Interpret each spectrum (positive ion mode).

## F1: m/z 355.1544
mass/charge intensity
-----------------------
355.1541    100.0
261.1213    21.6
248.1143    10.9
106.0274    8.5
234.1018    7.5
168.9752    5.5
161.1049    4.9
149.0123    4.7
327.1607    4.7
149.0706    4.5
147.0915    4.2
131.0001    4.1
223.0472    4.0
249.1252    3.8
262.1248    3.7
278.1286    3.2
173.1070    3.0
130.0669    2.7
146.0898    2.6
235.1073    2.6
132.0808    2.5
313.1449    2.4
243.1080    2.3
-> Losses from the precursor: C2H2O to 313.1449. By mass alone: 161.1049 C10H13N2+. Elutes at 1.5 min.

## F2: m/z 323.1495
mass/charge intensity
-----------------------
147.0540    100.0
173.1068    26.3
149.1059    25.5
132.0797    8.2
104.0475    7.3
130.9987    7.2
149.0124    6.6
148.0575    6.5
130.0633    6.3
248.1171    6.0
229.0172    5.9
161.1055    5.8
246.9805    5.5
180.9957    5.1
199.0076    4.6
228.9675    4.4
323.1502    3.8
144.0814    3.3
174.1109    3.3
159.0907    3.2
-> By mass alone: 161.1055 C10H13N2+, 149.1059 C9H13N2+. Elutes at 1.5 min.

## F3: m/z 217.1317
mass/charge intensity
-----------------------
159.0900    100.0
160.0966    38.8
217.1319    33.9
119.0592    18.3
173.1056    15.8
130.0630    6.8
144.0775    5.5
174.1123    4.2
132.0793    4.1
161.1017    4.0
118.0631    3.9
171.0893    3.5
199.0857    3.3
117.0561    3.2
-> Best ion formula, uncertain: C13H17N2O+. (p = 0.70). Elutes at 0.3 min.
Assigned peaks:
  119.0592 C7H7N2+ (C6H10O lost)
  160.0966 C10H12N2+•
  173.1056 C11H13N2+ (C2H4O lost)
  217.1319 C13H17N2O+ precursor

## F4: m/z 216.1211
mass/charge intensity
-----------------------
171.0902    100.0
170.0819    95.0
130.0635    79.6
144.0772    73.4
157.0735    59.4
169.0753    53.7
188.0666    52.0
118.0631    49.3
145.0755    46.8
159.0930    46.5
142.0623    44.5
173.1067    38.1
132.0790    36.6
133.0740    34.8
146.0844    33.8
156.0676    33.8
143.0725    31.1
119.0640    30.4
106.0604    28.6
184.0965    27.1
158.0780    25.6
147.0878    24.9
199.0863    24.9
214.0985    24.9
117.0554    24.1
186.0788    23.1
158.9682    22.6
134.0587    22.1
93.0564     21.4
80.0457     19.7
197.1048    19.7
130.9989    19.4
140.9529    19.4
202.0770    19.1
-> By mass alone: 133.0740 C8H9N2+. Elutes at 0.9 min.

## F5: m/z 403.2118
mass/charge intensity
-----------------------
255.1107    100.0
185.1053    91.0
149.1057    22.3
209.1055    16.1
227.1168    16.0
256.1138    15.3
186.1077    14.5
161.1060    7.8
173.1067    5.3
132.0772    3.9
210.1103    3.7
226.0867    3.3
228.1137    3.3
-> By mass alone: 161.1060 C10H13N2+, 149.1057 C9H13N2+. Elutes at 1.7 min.

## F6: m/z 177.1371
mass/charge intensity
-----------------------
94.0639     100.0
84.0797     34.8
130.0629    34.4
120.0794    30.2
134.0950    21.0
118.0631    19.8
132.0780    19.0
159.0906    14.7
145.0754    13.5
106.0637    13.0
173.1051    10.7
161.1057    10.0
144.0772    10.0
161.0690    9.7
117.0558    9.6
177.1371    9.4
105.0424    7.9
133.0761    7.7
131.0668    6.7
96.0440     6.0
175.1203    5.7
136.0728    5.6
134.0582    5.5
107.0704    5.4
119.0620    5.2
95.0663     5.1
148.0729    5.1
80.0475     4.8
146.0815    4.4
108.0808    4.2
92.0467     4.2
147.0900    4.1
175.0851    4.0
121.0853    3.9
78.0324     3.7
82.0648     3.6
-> Ion C11H17N2+, likely [M+H]+ of C11H16N2; structure open. Likely class: Pyridines and derivatives. (p = 0.89). Elutes at 0.2 min.
Candidates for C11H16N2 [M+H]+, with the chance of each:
  Methylnicotine, Cc1ccc(C2CCCN2C)cn1 (34%)
  2-pyridin-3-ylazepane, c1cncc(C2CCCCCN2)c1 (6%)
  other (60%)
Assigned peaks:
  84.0797 C5H10N+ (C6H7N lost)
  94.0639 C6H8N+ (C5H9N lost)
  106.0637 C7H8N+ (C4H9N lost)
  118.0631 C8H8N+ (C3H9N lost)
  120.0794 C8H10N+ (C3H7N lost)
  134.0950 C9H12N+ (C2H5N lost)
  147.0900 C9H11N2+ (C2H6 lost)
  161.1057 C10H13N2+ (CH4 lost)
  177.1371 C11H17N2+ precursor

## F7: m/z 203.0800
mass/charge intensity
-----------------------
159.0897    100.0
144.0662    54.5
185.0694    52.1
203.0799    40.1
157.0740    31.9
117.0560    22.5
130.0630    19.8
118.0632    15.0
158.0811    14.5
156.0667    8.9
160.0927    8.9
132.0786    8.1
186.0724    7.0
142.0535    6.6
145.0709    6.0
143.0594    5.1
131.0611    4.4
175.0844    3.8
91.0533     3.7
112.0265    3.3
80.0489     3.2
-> Best ion formula, uncertain: C11H11N2O2+. This scan alone may not settle the call. (p = 0.73). Elutes at 0.8 min.
Assigned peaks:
  117.0560 C8H7N+•
  118.0632 C8H8N+ (C3H3NO2 lost)
  143.0594 C9H7N2+ (C2H4O2 lost)
  144.0662 C9H8N2+•
  157.0740 C10H9N2+ (CH2O2 lost)
  158.0811 C10H10N2+•
  185.0694 C11H9N2O+ (H2O lost)
  203.0799 C11H11N2O2+ precursor

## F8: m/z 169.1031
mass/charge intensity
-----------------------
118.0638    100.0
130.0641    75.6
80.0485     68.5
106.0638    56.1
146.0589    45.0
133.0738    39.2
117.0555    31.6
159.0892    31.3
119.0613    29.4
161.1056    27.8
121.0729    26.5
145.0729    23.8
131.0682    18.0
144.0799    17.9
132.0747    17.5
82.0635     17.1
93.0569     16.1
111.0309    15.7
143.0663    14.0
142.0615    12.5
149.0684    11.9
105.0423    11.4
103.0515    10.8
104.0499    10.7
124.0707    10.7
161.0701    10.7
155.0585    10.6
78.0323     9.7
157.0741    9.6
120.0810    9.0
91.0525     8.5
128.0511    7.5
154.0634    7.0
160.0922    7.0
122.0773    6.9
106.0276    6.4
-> Unassigned. Elutes at 0.5 min.

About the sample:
Source: Mus musculus
Acquired on: maXis
Study design: Untargeted LC-MS/MS metabolomics of mouse samples in a study of e-cigarette vapor exposure.
Method: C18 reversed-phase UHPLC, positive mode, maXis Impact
Extract: methanol
Project: SEED - - E-cig
